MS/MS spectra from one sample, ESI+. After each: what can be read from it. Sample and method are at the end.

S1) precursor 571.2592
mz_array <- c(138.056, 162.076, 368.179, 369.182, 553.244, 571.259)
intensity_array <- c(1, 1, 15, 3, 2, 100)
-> Mass differences fit H2O to 553.244. Small ions: 162.076 C6H12NO4+. RT = 25.8 min

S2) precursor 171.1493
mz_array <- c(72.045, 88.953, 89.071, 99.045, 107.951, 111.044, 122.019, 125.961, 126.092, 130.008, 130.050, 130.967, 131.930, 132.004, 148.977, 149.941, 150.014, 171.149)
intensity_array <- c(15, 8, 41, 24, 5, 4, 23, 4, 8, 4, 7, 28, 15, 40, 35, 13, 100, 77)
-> Small ions: 126.092 C7H12NO+, 89.071 C3H9N2O+, 72.045 C3H6NO+. RT = 24.2 min

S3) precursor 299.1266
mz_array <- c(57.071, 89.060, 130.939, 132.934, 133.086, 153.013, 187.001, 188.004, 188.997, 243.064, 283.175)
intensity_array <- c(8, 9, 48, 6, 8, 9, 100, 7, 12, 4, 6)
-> Small ions: 133.086 C6H13O3+, 89.060 C4H9O2+, 57.071 C4H9+. RT = 25.5 min

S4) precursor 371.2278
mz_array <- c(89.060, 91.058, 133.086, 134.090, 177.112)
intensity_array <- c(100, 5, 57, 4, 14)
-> Small ions: 133.086 C6H13O3+, 89.060 C4H9O2+. Possible markers: 133.086 (polyethylene glycol unit), 89.060 (polyethylene glycol unit). Candidate ion formulas, none certain: C20H35O4S+ (score 0.31, explains 58%). RT = 24.9 min

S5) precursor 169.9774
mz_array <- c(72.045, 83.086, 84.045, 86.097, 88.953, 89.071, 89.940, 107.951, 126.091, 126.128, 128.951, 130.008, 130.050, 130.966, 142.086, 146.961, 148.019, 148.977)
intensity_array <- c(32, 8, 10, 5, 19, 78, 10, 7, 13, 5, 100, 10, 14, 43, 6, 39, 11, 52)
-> Not annotated. RT = 25.3 min

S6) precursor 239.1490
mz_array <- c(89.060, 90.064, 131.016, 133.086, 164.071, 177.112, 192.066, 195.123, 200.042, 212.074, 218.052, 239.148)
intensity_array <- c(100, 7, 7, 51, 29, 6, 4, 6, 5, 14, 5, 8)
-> Small ions: 133.086 C6H13O3+, 89.060 C4H9O2+. Possible markers: 133.086 (polyethylene glycol unit), 89.060 (polyethylene glycol unit). RT = 24.3 min

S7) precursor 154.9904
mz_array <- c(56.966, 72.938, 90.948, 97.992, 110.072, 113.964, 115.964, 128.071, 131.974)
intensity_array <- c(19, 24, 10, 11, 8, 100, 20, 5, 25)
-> No confident match or formula. RT = 24.9 min

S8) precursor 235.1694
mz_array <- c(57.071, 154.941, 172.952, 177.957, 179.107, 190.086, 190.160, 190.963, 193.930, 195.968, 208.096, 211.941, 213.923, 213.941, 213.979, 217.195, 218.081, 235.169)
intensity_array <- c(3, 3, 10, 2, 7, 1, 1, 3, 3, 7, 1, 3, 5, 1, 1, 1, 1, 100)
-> Small ions: 57.071 C4H9+. RT = 25.2 min

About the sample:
Organism: Clostridium difficile
Acquired on: UHPLC dionex 3000- qExactive Focus
Study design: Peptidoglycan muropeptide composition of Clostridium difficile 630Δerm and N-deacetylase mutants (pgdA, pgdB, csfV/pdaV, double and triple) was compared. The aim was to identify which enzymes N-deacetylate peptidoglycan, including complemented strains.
Strain: 630Δerm
Time: 6 h exponential growth
Material: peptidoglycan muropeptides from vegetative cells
Medium: sporulation medium
Project: 2020 LCMS CdifficilePGs deacetylation
